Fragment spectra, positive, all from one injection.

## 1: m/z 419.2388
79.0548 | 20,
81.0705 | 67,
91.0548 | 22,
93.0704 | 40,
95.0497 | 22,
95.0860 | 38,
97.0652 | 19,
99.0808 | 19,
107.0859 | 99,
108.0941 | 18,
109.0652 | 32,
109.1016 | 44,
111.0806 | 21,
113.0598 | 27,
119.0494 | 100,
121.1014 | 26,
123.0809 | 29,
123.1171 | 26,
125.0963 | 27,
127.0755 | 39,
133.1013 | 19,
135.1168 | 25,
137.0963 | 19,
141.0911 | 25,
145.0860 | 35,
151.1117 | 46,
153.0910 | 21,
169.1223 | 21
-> Fragments with one fitting formula: 169.1223 C10H17O2+, 151.1117 C10H15O+, 145.0860 C7H13O3+, 141.0911 C8H13O2+, 137.0963 C9H13O+, 135.1168 C10H15+, 127.0755 C7H11O2+, 125.0963 C8H13O+, 123.1171 C9H15+, 113.0598 C6H9O2+, 111.0806 C7H11O+, 109.1016 C8H13+, 109.0652 C7H9O+, 107.0859 C8H11+, 99.0808 C6H11O+, 97.0652 C6H9O+, 95.0860 C7H11+, 95.0497 C6H7O+, 93.0704 C7H9+, 91.0548 C7H7+, 81.0705 C6H9+, 79.0548 C6H7+. Often a marker: 91.0548 (benzyl or tropylium); isomers are possible. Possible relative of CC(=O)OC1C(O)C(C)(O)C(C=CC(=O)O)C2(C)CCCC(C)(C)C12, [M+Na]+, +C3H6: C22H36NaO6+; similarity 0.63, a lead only. Observed at 609 s.

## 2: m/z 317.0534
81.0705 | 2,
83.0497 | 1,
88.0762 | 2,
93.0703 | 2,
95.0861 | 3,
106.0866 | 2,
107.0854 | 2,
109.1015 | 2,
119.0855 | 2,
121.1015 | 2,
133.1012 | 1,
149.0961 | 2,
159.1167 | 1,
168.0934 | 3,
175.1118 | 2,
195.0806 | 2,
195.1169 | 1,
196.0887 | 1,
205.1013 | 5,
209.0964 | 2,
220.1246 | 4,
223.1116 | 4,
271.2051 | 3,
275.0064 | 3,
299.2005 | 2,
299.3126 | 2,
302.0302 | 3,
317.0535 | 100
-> Neutral losses: C3H6 to 275.0064. Fragments with one fitting formula: 109.1015 C8H13+, 107.0854 C8H11+, 106.0866 C4H12NO2+, 95.0861 C7H11+, 93.0703 C7H9+, 88.0762 C4H10NO+, 83.0497 C5H7O+, 81.0705 C6H9+. Observed at 609 s.

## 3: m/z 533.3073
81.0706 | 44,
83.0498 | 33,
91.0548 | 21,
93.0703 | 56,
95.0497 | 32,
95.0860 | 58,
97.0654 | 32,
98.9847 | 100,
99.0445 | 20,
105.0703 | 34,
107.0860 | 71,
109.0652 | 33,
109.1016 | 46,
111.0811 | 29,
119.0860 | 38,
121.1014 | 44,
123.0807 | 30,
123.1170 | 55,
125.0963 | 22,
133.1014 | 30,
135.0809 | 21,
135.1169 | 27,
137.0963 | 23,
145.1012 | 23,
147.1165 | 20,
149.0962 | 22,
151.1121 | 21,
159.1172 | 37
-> Fragments with one fitting formula: 159.1172 C12H15+, 151.1121 C10H15O+, 149.0962 C10H13O+, 145.1012 C11H13+, 137.0963 C9H13O+, 135.1169 C10H15+, 125.0963 C8H13O+, 123.1170 C9H15+, 119.0860 C9H11+, 111.0811 C7H11O+, 109.1016 C8H13+, 109.0652 C7H9O+, 107.0860 C8H11+, 105.0703 C8H9+, 99.0445 C5H7O2+, 97.0654 C6H9O+, 95.0860 C7H11+, 95.0497 C6H7O+, 93.0703 C7H9+, 91.0548 C7H7+, 83.0498 C5H7O+. Often a marker: 91.0548 (benzyl or tropylium); isomers are possible. Ranked ion formulas (unconfirmed): C28H46NaO8+ (score 0.10, explains 95%). Observed at 611 s.

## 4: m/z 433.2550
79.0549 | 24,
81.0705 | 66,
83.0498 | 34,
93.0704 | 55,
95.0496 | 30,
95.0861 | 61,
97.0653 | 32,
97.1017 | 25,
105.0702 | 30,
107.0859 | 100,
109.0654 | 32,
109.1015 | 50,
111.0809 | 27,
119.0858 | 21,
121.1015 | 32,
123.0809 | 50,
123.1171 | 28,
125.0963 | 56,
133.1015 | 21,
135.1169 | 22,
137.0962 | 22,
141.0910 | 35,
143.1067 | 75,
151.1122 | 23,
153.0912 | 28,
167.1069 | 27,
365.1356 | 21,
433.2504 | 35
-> Best ion formula, uncertain: C23H38NaO6+. This ion alone may not settle the call. Confidence 0.67. Observed at 627 s.
Peaks:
  79.0549: C6H7+
  81.0705: C6H9+
  83.0498: C5H7O+
  93.0704: C7H9+
  95.0496: C6H7O+
  95.0861: C7H11+
  97.0653: C6H9O+
  97.1017: C7H13+
  105.0702: C8H9+
  107.0859: C8H11+
  109.0654: C7H9O+
  109.1015: C8H13+
  111.0809: C7H11O+
  119.0858: C9H11+
  123.1171: C9H15+
  125.0963: C8H13O+
  135.1169: C10H15+
  137.0962: C9H13O+
  141.0910: C8H13O2+
  143.1067: C8H15O2+
  151.1122: C10H15O+
  153.0912: C9H13O2+
  167.1069: C10H15O2+

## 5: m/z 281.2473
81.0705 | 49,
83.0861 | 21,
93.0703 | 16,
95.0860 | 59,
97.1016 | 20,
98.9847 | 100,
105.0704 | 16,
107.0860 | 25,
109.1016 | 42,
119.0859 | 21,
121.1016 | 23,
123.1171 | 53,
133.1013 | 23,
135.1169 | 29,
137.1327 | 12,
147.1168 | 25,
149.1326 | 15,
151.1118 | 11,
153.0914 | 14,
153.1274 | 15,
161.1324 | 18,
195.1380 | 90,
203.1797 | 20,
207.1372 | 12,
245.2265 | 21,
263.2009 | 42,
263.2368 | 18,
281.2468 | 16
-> The ion is C18H33O2+. Likely class: Fatty Acyls. Confidence 1.00. Observed at 627 s.
Peaks:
  81.0705: C6H9+
  83.0861: C6H11+
  93.0703: C7H9+
  95.0860: C7H11+
  97.1016: C7H13+
  105.0704: C8H9+
  107.0860: C8H11+
  109.1016: C8H13+
  119.0859: C9H11+
  123.1171: C9H15+
  135.1169: C10H15+
  137.1327: C10H17+
  147.1168: C11H15+
  149.1326: C11H17+
  151.1118: C10H15O+
  153.0914: C9H13O2+
  153.1274: C10H17O+
  195.1380: C12H19O2+ (loss of C6H14)
  203.1797: C15H23+ (loss of C3H10O2)
  245.2265: C18H29+ (loss of 2 H2O)
  263.2368: C18H31O+ (loss of H2O)
  281.2468: C18H33O2+ (precursor)

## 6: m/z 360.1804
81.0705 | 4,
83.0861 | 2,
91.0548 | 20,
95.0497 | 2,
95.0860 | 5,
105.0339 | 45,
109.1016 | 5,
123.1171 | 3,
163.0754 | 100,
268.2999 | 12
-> [M+NH4]+ of C20H22O5; best candidate, uncertain: Di(propylene glycol) dibenzoate, CC(COCC(C)OC(=O)c1ccccc1)OC(=O)c1ccccc1. Confidence 0.59. Observed at 630 s.
Peaks:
  91.0548: C7H7+
  95.0860: C7H11+
  105.0339: C7H5O+
  109.1016: C8H13+
  163.0754: C10H11O2+
Possible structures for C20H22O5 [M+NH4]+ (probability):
  0.59 Di(propylene glycol) dibenzoate, CC(COCC(C)OC(=O)c1ccccc1)OC(=O)c1ccccc1
  0.14 2-(2-benzoyloxypropoxy)propyl benzoate, CC(COC(=O)c1ccccc1)OCC(C)OC(=O)c1ccccc1
  0.06 2-(1-benzoyloxypropan-2-yloxy)propyl benzoate, CC(COC(=O)c1ccccc1)OC(C)COC(=O)c1ccccc1
  0.04 3-(3-benzoyloxypropoxy)propyl benzoate, O=C(OCCCOCCCOC(=O)c1ccccc1)c1ccccc1
  0.17 other

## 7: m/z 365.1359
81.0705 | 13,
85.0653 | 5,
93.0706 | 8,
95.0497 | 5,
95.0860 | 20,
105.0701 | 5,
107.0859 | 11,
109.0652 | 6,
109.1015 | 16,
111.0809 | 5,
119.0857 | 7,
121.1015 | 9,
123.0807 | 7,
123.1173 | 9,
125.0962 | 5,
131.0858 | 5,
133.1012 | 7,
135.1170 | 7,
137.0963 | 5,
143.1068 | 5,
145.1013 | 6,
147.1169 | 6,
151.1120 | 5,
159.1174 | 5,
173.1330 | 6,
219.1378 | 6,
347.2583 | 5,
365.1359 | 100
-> Ion C20H22NaO5+, likely [M+Na]+ of C20H22O5; structure open. Confidence 0.84. Observed at 631 s.
Peaks:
  81.0705: C6H9+
  85.0653: C5H9O+
  93.0706: C7H9+
  95.0497: C6H7O+
  95.0860: C7H11+
  105.0701: C8H9+
  107.0859: C8H11+
  109.0652: C7H9O+
  109.1015: C8H13+
  111.0809: C7H11O+
  119.0857: C9H11+
  123.1173: C9H15+
  125.0962: C8H13O+
  131.0858: C10H11+
  135.1170: C10H15+
  137.0963: C9H13O+
  143.1068: C8H15O2+
  145.1013: C11H13+
  147.1169: C11H15+
  151.1120: C10H15O+
  159.1174: C12H15+
  173.1330: C13H17+
  219.1378: C14H19O2+
  365.1359: C20H22NaO5+ (precursor)

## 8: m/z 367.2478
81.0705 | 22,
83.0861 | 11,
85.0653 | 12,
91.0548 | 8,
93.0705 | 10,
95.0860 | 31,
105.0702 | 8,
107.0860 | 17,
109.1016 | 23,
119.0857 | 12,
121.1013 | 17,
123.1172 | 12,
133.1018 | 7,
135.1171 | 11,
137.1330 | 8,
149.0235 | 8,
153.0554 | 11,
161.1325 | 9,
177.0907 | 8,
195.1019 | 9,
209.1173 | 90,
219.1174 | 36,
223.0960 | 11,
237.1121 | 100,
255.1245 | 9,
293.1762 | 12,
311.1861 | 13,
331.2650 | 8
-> Ion C21H35O5+, likely [M+H]+ of C21H34O5; structure open. Confidence 0.73. Observed at 642 s.
Peaks:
  81.0705: C6H9+
  83.0861: C6H11+
  85.0653: C5H9O+
  91.0548: C7H7+
  93.0705: C7H9+
  95.0860: C7H11+
  105.0702: C8H9+
  107.0860: C8H11+
  109.1016: C8H13+
  119.0857: C9H11+
  123.1172: C9H15+
  135.1171: C10H15+
  137.1330: C10H17+
  149.0235: C8H5O3+
  153.0554: C8H9O3+
  161.1325: C12H17+
  177.0907: C11H13O2+
  195.1019: C11H15O3+
  209.1173: C12H17O3+
  223.0960: C12H15O4+
  237.1121: C13H17O4+
  293.1762: C17H25O4+ (loss of C4H10O)
  311.1861: C17H27O5+ (loss of C4H8)

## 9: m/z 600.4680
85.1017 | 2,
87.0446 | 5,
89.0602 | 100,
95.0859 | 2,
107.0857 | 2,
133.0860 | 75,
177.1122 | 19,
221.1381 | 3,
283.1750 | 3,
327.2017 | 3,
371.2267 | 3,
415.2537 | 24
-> Likely Polidocanol, CCCCCCCCCCCCOCCOCCOCCOCCOCCOCCOCCOCCOCCO or a close isomer (C30H62O10, [M+NH4]+). Confidence 0.86. Observed at 644 s.
Peaks:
  87.0446: C4H7O2+
  89.0602: C4H9O2+
  177.1122: C8H17O4+
  415.2537: C18H39O10+
Possible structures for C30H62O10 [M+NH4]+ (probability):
  0.86 Polidocanol, CCCCCCCCCCCCOCCOCCOCCOCCOCCOCCOCCOCCOCCO
  0.14 other

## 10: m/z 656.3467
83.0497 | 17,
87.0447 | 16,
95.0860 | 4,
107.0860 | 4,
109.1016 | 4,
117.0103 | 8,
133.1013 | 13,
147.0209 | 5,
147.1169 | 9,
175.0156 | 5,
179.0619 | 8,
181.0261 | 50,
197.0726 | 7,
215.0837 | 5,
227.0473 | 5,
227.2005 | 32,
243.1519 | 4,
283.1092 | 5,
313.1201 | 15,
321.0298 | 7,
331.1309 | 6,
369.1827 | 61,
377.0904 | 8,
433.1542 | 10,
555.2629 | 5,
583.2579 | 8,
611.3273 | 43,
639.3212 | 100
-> Neutral losses: NH3 to 639.3212, CH3NO to 611.3273. Fragments with one fitting formula: 147.1169 C11H15+, 87.0447 C4H7O2+, 83.0497 C5H7O+. Ranked ion formulas (unconfirmed): C33H56NO8P2+ (score 0.27, explains 97%). Observed at 650 s.

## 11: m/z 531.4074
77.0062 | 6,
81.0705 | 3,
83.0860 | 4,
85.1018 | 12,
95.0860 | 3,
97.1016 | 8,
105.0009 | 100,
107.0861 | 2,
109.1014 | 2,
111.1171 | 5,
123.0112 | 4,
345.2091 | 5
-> Likely CCCCCCCCCCCCOC(=O)CCSCCC(=O)OCCCCCCC(O)CCCCC or a close isomer (C30H58O5S, [M+H]+). Likely class: Carboxylic acids and derivatives. Confidence 0.89. Observed at 655 s.
Peaks:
  77.0062: C2H5OS+
  83.0860: C6H11+
  85.1018: C6H13+
  97.1016: C7H13+
  105.0009: C3H5O2S+
  111.1171: C8H15+
  345.2091: C18H33O4S+
Possible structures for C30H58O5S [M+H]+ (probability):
  0.23 Didodecyl 3,3'-sulphinylbispropionate, CCCCCCCCCCCCOC(=O)CC[S+]([O-])CCC(=O)OCCCCCCCCCCCC
  0.08 CCCCCCCCCCCCOC(=O)CCSCCC(=O)OCCCCCCCCCCCCO (in silico)
  0.04 CCCCCCCCCCCCOC(=O)CCSCC(O)C(=O)OCCCCCCCCCCCC
  0.04 CCCCCCCCCCCCOC(=O)CCSCCC(=O)OCCCCCCC(O)CCCCC
  0.61 other

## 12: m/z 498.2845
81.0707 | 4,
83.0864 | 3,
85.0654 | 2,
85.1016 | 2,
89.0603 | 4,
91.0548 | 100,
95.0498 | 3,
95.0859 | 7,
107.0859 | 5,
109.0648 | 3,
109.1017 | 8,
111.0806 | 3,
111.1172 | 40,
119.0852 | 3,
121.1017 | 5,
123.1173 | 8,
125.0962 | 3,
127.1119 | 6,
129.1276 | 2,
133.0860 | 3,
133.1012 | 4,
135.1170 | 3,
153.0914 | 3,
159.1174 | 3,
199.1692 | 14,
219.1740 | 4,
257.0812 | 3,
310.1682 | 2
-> Ion C29H40NO6+, likely [M+NH4]+ of C29H36O6; structure open. Confidence 0.82. Observed at 660 s.
Peaks:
  81.0707: C6H9+
  91.0548: C7H7+
  95.0859: C7H11+
  107.0859: C8H11+
  109.1017: C8H13+
  111.1172: C8H15+
  123.1173: C9H15+
  127.1119: C8H15O+
  199.1692: C12H23O2+

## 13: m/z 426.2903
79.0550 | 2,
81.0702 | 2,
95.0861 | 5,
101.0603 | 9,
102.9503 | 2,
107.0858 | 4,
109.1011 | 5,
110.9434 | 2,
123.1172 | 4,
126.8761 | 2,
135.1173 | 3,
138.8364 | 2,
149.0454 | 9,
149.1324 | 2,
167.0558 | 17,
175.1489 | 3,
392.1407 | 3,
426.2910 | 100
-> Reads as siloxane background ion. Confidence 0.95. Observed at 667 s.

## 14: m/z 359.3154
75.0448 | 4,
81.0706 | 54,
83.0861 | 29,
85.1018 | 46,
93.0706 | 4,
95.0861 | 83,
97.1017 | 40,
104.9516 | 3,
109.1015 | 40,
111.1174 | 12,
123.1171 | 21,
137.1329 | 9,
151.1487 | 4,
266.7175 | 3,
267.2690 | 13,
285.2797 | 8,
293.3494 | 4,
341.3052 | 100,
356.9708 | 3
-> Probably MG 18:0, C21H42O4, as [M+H]+. Confidence 0.79. Observed at 690 s.
Peaks:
  75.0448: C3H7O2+
  81.0706: C6H9+
  83.0861: C6H11+
  85.1018: C6H13+
  93.0706: C7H9+
  95.0861: C7H11+
  97.1017: C7H13+
  109.1015: C8H13+
  111.1174: C8H15+
  123.1171: C9H15+
  137.1329: C10H17+
  151.1487: C11H19+
  267.2690: C18H35O+ (loss of C3H8O3)
  285.2797: C18H37O2+ (loss of C3H6O2)
  341.3052: C21H41O3+ (loss of H2O)

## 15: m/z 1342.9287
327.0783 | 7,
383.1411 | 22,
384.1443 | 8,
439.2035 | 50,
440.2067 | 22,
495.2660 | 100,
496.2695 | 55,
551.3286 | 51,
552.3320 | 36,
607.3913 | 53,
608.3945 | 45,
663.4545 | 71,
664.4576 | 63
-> The ion is C84H130NO8P2+. This ion alone may not settle the call. Much of the strong signal is not assigned to this ion. Observed at 723 s.

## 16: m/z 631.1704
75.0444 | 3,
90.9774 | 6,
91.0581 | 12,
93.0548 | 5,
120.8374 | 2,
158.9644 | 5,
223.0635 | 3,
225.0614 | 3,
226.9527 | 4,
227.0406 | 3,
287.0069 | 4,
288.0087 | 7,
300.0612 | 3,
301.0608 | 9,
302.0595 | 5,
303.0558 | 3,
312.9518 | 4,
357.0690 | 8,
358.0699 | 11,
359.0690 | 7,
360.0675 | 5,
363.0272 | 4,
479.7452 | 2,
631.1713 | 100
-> Fragments with one fitting formula: 93.0548 C3H9O3+, 75.0444 C3H7O2+. Observed at 773 s.

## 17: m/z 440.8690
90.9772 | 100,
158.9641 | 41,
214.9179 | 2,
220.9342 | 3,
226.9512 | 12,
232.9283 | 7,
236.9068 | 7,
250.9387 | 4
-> Reads as inorganic or metal-containing ion. Confidence 0.80. Observed at 786 s.

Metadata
Source given for the study: Lingulodinium
Instrument: Q Exactive
Preparation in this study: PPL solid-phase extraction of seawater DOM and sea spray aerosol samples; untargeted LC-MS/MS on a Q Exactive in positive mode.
Setting: coastal pier, red tide bloom
Material: sea spray aerosol (PPL extracted)
Method: positive mode
Study: Environmental Metabolomics from Red Tide, Spring 2020 at Scripps Pier (San Diego, Southern California), TOM + SSA
Accession: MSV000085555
